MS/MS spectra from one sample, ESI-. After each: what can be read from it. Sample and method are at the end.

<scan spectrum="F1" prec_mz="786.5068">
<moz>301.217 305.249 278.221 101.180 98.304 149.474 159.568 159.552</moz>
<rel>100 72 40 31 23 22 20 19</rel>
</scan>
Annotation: Likely the lipid PE 40:8 (C45H74NO8P, [M-H]-). Retention time: 555 s. CE 30.
Peak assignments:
301.217 C20H29O2-
305.249 C20H33O2-

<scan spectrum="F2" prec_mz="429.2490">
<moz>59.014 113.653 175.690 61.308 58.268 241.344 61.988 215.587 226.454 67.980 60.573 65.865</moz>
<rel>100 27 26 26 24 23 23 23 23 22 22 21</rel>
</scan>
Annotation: Ion formula probably C22H37O8-. Some main peaks are unassigned, so the spectrum may be mixed. The spectrum may be mixed. Retention time: 557 s. CE 30.

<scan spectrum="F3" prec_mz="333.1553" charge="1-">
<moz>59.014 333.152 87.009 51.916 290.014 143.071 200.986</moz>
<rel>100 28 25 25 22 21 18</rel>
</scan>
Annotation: Ion formula probably C15H25O8-. Retention time: 562 s. CE 30.
Peak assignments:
59.014 C2H3O2-
87.009 C3H3O3-
143.071 C7H11O3-
333.152 C15H25O8- (precursor)

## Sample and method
Species: Caenorhabditis elegans
MS platform: Thermo Orbitrap ID-X Tribrid
Preparation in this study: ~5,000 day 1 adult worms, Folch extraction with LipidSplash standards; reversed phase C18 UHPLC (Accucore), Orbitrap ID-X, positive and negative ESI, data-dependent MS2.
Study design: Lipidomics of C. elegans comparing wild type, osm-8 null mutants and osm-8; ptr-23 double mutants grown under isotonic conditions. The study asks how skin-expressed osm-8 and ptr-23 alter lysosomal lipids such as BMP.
Material: whole worms (day 1 adults)
Medium: NGM plates with OP50, 51 mM NaCl
Method: negative mode lipidomics, C18
Genotype: wild type
Time: day 1 adult
Dataset: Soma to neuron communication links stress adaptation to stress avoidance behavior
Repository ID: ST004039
